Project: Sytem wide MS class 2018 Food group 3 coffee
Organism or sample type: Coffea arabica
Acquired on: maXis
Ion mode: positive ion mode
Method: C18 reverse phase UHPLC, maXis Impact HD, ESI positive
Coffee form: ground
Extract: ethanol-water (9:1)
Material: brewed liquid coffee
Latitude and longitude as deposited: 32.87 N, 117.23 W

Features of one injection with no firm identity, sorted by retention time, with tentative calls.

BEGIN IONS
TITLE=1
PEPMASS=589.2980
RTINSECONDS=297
70.066 5 C4H8N+
120.080 6 C8H10N+
168.138 4 C10H18NO+
257.113 5
287.107 7
558.024 6
572.235 4
586.235 4
587.257 5
587.322 4
589.298 100 C28H41N6O8+ precursor
END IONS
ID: Ion formula probably C28H41N6O8+.
Structure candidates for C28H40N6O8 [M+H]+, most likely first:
0.26 CC(N)C(=O)N1CCCC1C(=O)NC(Cc1ccccc1)C(=O)N1CCCC1C(=O)NC(CO)C(=O)NC(C)C(=O)O
0.74 none of these

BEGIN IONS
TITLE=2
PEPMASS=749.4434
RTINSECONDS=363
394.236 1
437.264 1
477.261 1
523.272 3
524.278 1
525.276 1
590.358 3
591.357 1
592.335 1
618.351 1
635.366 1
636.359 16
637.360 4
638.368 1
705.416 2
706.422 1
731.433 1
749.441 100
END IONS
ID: Formula: undetermined. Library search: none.

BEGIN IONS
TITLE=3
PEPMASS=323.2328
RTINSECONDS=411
84.083 4
194.137 10
196.080 4
209.165 100 C12H21N2O+
210.170 16
277.227 6 C17H29N2O+ loss of CH2O2
323.232 53 C18H31N2O3+ precursor
END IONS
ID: Ion formula probably C18H31N2O3+.
